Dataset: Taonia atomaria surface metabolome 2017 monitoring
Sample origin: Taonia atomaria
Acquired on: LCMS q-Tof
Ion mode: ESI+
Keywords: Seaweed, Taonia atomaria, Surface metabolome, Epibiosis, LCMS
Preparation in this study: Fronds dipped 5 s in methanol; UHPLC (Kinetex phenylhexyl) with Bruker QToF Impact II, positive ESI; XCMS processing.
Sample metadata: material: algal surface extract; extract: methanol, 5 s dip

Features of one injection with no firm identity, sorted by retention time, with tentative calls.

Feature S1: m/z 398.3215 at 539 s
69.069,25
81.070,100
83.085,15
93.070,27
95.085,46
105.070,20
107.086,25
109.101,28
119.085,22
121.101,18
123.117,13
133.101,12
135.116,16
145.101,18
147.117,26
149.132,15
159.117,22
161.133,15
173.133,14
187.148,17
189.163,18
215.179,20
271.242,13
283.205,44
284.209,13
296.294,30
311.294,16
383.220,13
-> By mass alone: 173.133 C13H17+, 161.133 C12H17+, 159.117 C12H15+, 149.132 C11H17+, 147.117 C11H15+, 145.101 C11H13+, 135.116 C10H15+, 133.101 C10H13+, 123.117 C9H15+, 121.101 C9H13+, 119.085 C9H11+, 109.101 C8H13+, 107.086 C8H11+, 105.070 C8H9+, 95.085 C7H11+, 93.070 C7H9+, 83.085 C6H11+, 81.070 C6H9+, 69.069 C5H9+. Ranked ion formulas (unconfirmed): C23H44NO4+ (94% of fragment height). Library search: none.

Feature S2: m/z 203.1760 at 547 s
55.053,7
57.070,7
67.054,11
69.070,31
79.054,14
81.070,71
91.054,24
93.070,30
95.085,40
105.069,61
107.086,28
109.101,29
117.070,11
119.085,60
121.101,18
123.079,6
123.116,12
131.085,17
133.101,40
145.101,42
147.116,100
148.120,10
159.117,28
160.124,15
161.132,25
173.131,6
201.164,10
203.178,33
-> By mass alone: 123.116 C9H15+, 109.101 C8H13+, 95.085 C7H11+, 81.070 C6H9+, 69.070 C5H9+, 67.054 C5H7+, 57.070 C4H9+, 55.053 C4H7+. Formula: undetermined. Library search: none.

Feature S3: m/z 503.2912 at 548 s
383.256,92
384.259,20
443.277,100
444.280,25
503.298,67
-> Ranked ion formulas (unconfirmed): C24H43N2O9+ (85% of fragment height). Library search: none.

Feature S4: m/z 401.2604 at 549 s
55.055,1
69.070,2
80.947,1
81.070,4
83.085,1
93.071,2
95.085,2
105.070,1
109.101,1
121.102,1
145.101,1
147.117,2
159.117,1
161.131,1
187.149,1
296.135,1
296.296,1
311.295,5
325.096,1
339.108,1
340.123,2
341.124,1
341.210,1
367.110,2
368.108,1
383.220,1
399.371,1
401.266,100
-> By mass alone: 159.117 C12H15+, 147.117 C11H15+, 145.101 C11H13+, 109.101 C8H13+, 105.070 C8H9+, 95.085 C7H11+, 83.085 C6H11+, 81.070 C6H9+, 69.070 C5H9+, 55.055 C4H7+. Formula: undetermined. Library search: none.

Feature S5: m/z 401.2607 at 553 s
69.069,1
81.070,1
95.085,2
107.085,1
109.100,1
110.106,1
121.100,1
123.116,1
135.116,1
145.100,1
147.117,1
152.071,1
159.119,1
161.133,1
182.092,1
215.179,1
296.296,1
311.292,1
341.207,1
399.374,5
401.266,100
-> By mass alone: 161.133 C12H17+, 152.071 C8H10NO2+, 147.117 C11H15+, 135.116 C10H15+, 123.116 C9H15+, 109.100 C8H13+, 107.085 C8H11+, 95.085 C7H11+, 81.070 C6H9+, 69.069 C5H9+. Formula: undetermined. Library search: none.

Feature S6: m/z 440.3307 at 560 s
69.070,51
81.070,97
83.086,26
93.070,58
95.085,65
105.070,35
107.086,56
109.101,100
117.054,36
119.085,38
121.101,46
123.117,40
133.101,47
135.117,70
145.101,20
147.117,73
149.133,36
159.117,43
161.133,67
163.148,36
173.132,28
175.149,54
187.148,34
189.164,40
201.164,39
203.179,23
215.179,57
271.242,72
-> By mass alone: 173.132 C13H17+, 163.148 C12H19+, 161.133 C12H17+, 159.117 C12H15+, 149.133 C11H17+, 147.117 C11H15+, 145.101 C11H13+, 135.117 C10H15+, 133.101 C10H13+, 123.117 C9H15+, 121.101 C9H13+, 119.085 C9H11+, 117.054 C5H9O3+, 109.101 C8H13+, 107.086 C8H11+, 105.070 C8H9+, 95.085 C7H11+, 93.070 C7H9+, 83.086 C6H11+, 81.070 C6H9+, 69.070 C5H9+. Ranked ion formulas (unconfirmed): C29H46NS+ (96% of fragment height). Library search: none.

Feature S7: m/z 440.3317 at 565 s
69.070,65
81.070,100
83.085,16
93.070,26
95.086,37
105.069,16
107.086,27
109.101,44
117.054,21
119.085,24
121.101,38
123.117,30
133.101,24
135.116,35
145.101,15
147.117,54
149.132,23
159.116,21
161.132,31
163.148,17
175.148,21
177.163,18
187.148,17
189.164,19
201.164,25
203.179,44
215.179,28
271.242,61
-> By mass alone: 163.148 C12H19+, 161.132 C12H17+, 159.116 C12H15+, 149.132 C11H17+, 147.117 C11H15+, 145.101 C11H13+, 135.116 C10H15+, 133.101 C10H13+, 123.117 C9H15+, 121.101 C9H13+, 119.085 C9H11+, 117.054 C5H9O3+, 109.101 C8H13+, 107.086 C8H11+, 105.069 C8H9+, 95.086 C7H11+, 93.070 C7H9+, 83.085 C6H11+, 81.070 C6H9+, 69.070 C5H9+. Ranked ion formulas (unconfirmed): C25H46NO5+ (94% of fragment height); C29H46NS+ (100% of fragment height). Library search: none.

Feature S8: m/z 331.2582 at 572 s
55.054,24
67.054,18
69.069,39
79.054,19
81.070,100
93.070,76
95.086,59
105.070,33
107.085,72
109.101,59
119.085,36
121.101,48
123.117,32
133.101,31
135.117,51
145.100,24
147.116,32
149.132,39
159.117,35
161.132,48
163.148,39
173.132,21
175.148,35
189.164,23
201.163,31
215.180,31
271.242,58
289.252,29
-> Ion C22H35O2+, likely [M+H]+ of C22H34O2; structure open. (p = 0.82).
Fragment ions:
- 55.054 = C4H7+
- 67.054 = C5H7+
- 69.069 = C5H9+
- 79.054 = C6H7+
- 81.070 = C6H9+
- 93.070 = C7H9+
- 95.086 = C7H11+
- 105.070 = C8H9+
- 107.085 = C8H11+
- 109.101 = C8H13+
- 119.085 = C9H11+
- 121.101 = C9H13+
- 123.117 = C9H15+
- 133.101 = C10H13+
- 135.117 = C10H15+
- 145.100 = C11H13+
- 147.116 = C11H15+
- 149.132 = C11H17+
- 159.117 = C12H15+
- 161.132 = C12H17+
- 163.148 = C12H19+
- 173.132 = C13H17+
- 175.148 = C13H19+
- 189.164 = C14H21+
- 201.163 = C15H21+
- 215.180 = C16H23+
- 271.242 = C20H31+ loss of C2H4O2
- 289.252 = C20H33O+ loss of C2H2O

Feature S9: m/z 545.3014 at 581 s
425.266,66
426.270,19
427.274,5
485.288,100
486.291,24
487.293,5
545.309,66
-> Tentative composition C29H46NaO8+. (p = 0.53).
Fragment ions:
- 485.288 = C27H42NaO6+ loss of C2H4O2
- 545.309 = C29H46NaO8+ precursor
Possible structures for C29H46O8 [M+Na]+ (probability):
- 14% COC(=O)CCC(C)C1CCC2C3C(O)C(O)C4CC(OC(C)=O)CCC4(C)C3CC(OC(C)=O)C12C
- 6% COCOC1CCC2(C)C(C1)CC(OC(C)=O)C1C2CC(OC(C)=O)C2(C)C1CCC2C1(C)OCCO1
- 5% COC(=O)CCC(C)C1CCC2C3C(OC(C)=O)CC4CC(O)CC(O)C4(C)C3CC(OC(C)=O)C12C
- 4% COC(=O)CCC(C)C1(O)CCC2C3C(OC(C)=O)CC4(O)CC(OC(C)=O)CCC4(C)C3CCC21C
- 71% not listed

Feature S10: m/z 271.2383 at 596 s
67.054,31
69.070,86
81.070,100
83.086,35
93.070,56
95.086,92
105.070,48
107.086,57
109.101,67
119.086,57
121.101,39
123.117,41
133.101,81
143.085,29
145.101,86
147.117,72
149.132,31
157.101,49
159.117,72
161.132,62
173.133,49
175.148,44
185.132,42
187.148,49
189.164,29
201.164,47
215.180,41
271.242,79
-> Tentative composition C20H31+. (p = 0.80).
Fragment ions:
- 67.054 = C5H7+
- 69.070 = C5H9+
- 81.070 = C6H9+
- 83.086 = C6H11+
- 93.070 = C7H9+
- 95.086 = C7H11+
- 105.070 = C8H9+
- 107.086 = C8H11+
- 109.101 = C8H13+
- 119.086 = C9H11+
- 121.101 = C9H13+
- 123.117 = C9H15+
- 133.101 = C10H13+
- 143.085 = C11H11+
- 145.101 = C11H13+
- 147.117 = C11H15+
- 149.132 = C11H17+
- 157.101 = C12H13+
- 159.117 = C12H15+
- 161.132 = C12H17+
- 173.133 = C13H17+ loss of C7H14
- 175.148 = C13H19+ loss of C7H12
- 185.132 = C14H17+ loss of C6H14
- 187.148 = C14H19+ loss of C6H12
- 189.164 = C14H21+ loss of C6H10
- 201.164 = C15H21+ loss of C5H10
- 215.180 = C16H23+ loss of C4H8
- 271.242 = C20H31+ precursor

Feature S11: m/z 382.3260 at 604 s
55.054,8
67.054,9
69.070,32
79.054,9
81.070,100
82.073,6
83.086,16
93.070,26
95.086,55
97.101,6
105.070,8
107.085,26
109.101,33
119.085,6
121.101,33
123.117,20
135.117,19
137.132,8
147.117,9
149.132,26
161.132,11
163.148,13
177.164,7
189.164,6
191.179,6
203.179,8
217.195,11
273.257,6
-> Ion C23H44NO3+, likely [M+NH4]+ of C23H40O3; structure open. Likely class: Prenol lipids. (p = 0.86).
Fragment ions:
- 55.054 = C4H7+
- 67.054 = C5H7+
- 69.070 = C5H9+
- 79.054 = C6H7+
- 81.070 = C6H9+
- 83.086 = C6H11+
- 93.070 = C7H9+
- 95.086 = C7H11+
- 97.101 = C7H13+
- 105.070 = C8H9+
- 107.085 = C8H11+
- 109.101 = C8H13+
- 119.085 = C9H11+
- 121.101 = C9H13+
- 123.117 = C9H15+
- 135.117 = C10H15+
- 137.132 = C10H17+
- 147.117 = C11H15+
- 149.132 = C11H17+
- 161.132 = C12H17+
- 163.148 = C12H19+
- 177.164 = C13H21+
- 189.164 = C14H21+
- 191.179 = C14H23+
- 203.179 = C15H23+
- 273.257 = C20H33+

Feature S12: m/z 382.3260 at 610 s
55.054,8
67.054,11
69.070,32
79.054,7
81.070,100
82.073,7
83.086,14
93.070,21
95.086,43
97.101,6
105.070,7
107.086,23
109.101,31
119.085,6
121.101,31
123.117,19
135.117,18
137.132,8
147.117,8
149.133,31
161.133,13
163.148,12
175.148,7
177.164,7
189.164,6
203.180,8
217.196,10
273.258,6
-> Ion C23H44NO3+, likely [M+NH4]+ of C23H40O3; structure open. Likely class: Prenol lipids. (p = 0.86).
Fragment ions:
- 55.054 = C4H7+
- 67.054 = C5H7+
- 69.070 = C5H9+
- 79.054 = C6H7+
- 81.070 = C6H9+
- 83.086 = C6H11+
- 93.070 = C7H9+
- 95.086 = C7H11+
- 97.101 = C7H13+
- 105.070 = C8H9+
- 107.086 = C8H11+
- 109.101 = C8H13+
- 119.085 = C9H11+
- 121.101 = C9H13+
- 123.117 = C9H15+
- 135.117 = C10H15+
- 137.132 = C10H17+
- 147.117 = C11H15+
- 149.133 = C11H17+
- 161.133 = C12H17+
- 163.148 = C12H19+
- 175.148 = C13H19+
- 177.164 = C13H21+
- 189.164 = C14H21+
- 203.180 = C15H23+
- 273.258 = C20H33+

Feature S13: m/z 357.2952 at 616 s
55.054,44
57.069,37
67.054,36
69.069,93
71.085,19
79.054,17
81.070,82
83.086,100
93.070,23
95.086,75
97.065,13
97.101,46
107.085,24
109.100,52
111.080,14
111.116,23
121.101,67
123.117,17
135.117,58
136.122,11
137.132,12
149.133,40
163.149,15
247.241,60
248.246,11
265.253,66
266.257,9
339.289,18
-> Tentatively the lipid MG 18:1 (C21H40O4, [M+H]+). (p = 0.51).
Fragment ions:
- 55.054 = C4H7+
- 57.069 = C4H9+
- 67.054 = C5H7+
- 69.069 = C5H9+
- 71.085 = C5H11+
- 79.054 = C6H7+
- 81.070 = C6H9+
- 83.086 = C6H11+
- 93.070 = C7H9+
- 95.086 = C7H11+
- 97.065 = C6H9O+
- 97.101 = C7H13+
- 107.085 = C8H11+
- 109.100 = C8H13+
- 111.080 = C7H11O+
- 111.116 = C8H15+
- 121.101 = C9H13+
- 123.117 = C9H15+
- 135.117 = C10H15+
- 137.132 = C10H17+
- 149.133 = C11H17+
- 247.241 = C18H31+
- 265.253 = C18H33O+ loss of C3H8O3
- 339.289 = C21H39O3+ loss of H2O

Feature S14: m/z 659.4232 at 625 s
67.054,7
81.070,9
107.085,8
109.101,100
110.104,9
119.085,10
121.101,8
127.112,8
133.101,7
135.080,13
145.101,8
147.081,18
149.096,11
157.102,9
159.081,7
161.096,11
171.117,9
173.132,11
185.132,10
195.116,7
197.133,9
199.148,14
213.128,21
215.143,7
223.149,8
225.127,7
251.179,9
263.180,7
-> [M+H]+ of C42H58O6, probably Fucoxanthin, CC(=O)OC1CC(C)(C)C(=C=CC(C)=CC=CC(C)=CC=CC=C(C)C=CC=C(C)C(=O)CC23OC2(C)CC(O)CC3(C)C)C(C)(O)C1. Likely class: Prenol lipids. (p = 0.86).
Fragment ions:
- 67.054 = C5H7+
- 81.070 = C6H9+
- 107.085 = C8H11+
- 109.101 = C8H13+
- 119.085 = C9H11+
- 121.101 = C9H13+
- 127.112 = C8H15O+
- 133.101 = C10H13+
- 135.080 = C9H11O+
- 145.101 = C11H13+
- 147.081 = C10H11O+
- 149.096 = C10H13O+
- 157.102 = C12H13+
- 159.081 = C11H11O+
- 161.096 = C11H13O+
- 171.117 = C13H15+
- 173.132 = C13H17+
- 185.132 = C14H17+
- 195.116 = C15H15+
- 197.133 = C15H17+
- 199.148 = C15H19+
- 213.128 = C15H17O+
- 215.143 = C15H19O+
- 223.149 = C17H19+
- 225.127 = C16H17O+
- 251.179 = C19H23+
- 263.180 = C20H23+
Possible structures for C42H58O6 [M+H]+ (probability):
- 86% Fucoxanthin, CC(=O)OC1CC(C)(C)C(=C=CC(C)=CC=CC(C)=CC=CC=C(C)C=CC=C(C)C(=O)CC23OC2(C)CC(O)CC3(C)C)C(C)(O)C1
- 14% not listed

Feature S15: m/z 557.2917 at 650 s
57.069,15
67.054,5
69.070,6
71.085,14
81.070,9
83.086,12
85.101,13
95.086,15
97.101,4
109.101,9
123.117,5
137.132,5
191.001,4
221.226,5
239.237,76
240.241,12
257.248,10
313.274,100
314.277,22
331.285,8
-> Tentatively the lipid SQMG 16:0 (C25H48O11S, [M+H]+). (p = 0.65).
Fragment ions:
- 57.069 = C4H9+
- 67.054 = C5H7+
- 69.070 = C5H9+
- 71.085 = C5H11+
- 81.070 = C6H9+
- 83.086 = C6H11+
- 85.101 = C6H13+
- 95.086 = C7H11+
- 97.101 = C7H13+
- 109.101 = C8H13+
- 123.117 = C9H15+
- 137.132 = C10H17+
- 191.001 = C6H7O5S+
- 221.226 = C16H29+
- 239.237 = C16H31O+
- 257.248 = C16H33O2+
- 313.274 = C19H37O3+
- 331.285 = C19H39O4+

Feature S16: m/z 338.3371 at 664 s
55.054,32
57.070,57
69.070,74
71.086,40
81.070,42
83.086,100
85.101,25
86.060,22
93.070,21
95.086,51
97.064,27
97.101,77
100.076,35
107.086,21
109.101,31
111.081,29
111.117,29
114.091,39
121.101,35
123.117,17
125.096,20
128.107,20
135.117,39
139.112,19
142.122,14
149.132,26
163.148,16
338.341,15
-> Tentatively the lipid FA 22:1 amide (C22H43NO, [M+H]+). (p = 0.51).
Fragment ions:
- 55.054 = C4H7+
- 57.070 = C4H9+
- 69.070 = C5H9+
- 71.086 = C5H11+
- 81.070 = C6H9+
- 83.086 = C6H11+
- 85.101 = C6H13+
- 86.060 = C4H8NO+
- 93.070 = C7H9+
- 95.086 = C7H11+
- 97.064 = C6H9O+
- 97.101 = C7H13+
- 100.076 = C5H10NO+
- 107.086 = C8H11+
- 109.101 = C8H13+
- 111.081 = C7H11O+
- 111.117 = C8H15+
- 114.091 = C6H12NO+
- 121.101 = C9H13+
- 123.117 = C9H15+
- 125.096 = C8H13O+
- 128.107 = C7H14NO+
- 135.117 = C10H15+
- 139.112 = C9H15O+
- 142.122 = C8H16NO+
- 149.132 = C11H17+
- 163.148 = C12H19+
- 338.341 = C22H44NO+ precursor

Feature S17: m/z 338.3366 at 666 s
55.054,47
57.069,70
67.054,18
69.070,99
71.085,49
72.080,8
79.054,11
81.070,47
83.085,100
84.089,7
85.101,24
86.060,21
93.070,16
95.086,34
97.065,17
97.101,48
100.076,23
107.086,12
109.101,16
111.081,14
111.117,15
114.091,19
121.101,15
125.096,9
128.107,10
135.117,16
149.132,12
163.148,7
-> Tentatively the lipid FA 22:1 amide (C22H43NO, [M+H]+). (p = 0.57).
Fragment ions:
- 55.054 = C4H7+
- 57.069 = C4H9+
- 67.054 = C5H7+
- 69.070 = C5H9+
- 71.085 = C5H11+
- 72.080 = C4H10N+
- 79.054 = C6H7+
- 81.070 = C6H9+
- 83.085 = C6H11+
- 85.101 = C6H13+
- 86.060 = C4H8NO+
- 93.070 = C7H9+
- 95.086 = C7H11+
- 97.065 = C6H9O+
- 97.101 = C7H13+
- 100.076 = C5H10NO+
- 107.086 = C8H11+
- 109.101 = C8H13+
- 111.081 = C7H11O+
- 111.117 = C8H15+
- 114.091 = C6H12NO+
- 121.101 = C9H13+
- 125.096 = C8H13O+
- 128.107 = C7H14NO+
- 135.117 = C10H15+
- 149.132 = C11H17+
- 163.148 = C12H19+

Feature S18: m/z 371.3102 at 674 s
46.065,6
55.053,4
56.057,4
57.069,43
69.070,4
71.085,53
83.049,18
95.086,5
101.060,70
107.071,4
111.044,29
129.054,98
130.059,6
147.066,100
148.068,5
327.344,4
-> [M+H]+ of C22H42O4, probably Di(2-ethylhexyl) adipate, CCCCC(CC)COC(=O)CCCCC(=O)OCC(CC)CCCC. (p = 0.87).
Fragment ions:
- 55.053 = C4H7+
- 57.069 = C4H9+
- 69.070 = C5H9+
- 71.085 = C5H11+
- 83.049 = C5H7O+
- 95.086 = C7H11+
- 101.060 = C5H9O2+
- 107.071 = C4H11O3+
- 111.044 = C6H7O2+
- 129.054 = C6H9O3+
- 147.066 = C6H11O4+
Possible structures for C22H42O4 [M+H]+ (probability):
- 87% Di(2-ethylhexyl) adipate, CCCCC(CC)COC(=O)CCCCC(=O)OCC(CC)CCCC
- 13% not listed

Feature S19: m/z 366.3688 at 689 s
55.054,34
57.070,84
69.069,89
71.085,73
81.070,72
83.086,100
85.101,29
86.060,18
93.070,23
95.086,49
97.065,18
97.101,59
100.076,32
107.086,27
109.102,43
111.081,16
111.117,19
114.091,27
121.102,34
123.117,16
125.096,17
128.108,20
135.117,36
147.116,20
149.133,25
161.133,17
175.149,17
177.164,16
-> Tentatively the lipid FA 24:1 amide (C24H47NO, [M+H]+). (p = 0.55).
Fragment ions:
- 55.054 = C4H7+
- 57.070 = C4H9+
- 69.069 = C5H9+
- 71.085 = C5H11+
- 81.070 = C6H9+
- 83.086 = C6H11+
- 85.101 = C6H13+
- 86.060 = C4H8NO+
- 93.070 = C7H9+
- 95.086 = C7H11+
- 97.065 = C6H9O+
- 97.101 = C7H13+
- 100.076 = C5H10NO+
- 107.086 = C8H11+
- 109.102 = C8H13+
- 111.081 = C7H11O+
- 111.117 = C8H15+
- 114.091 = C6H12NO+
- 121.102 = C9H13+
- 123.117 = C9H15+
- 125.096 = C8H13O+
- 128.108 = C7H14NO+
- 135.117 = C10H15+
- 147.116 = C11H15+
- 149.133 = C11H17+
- 177.164 = C13H21+
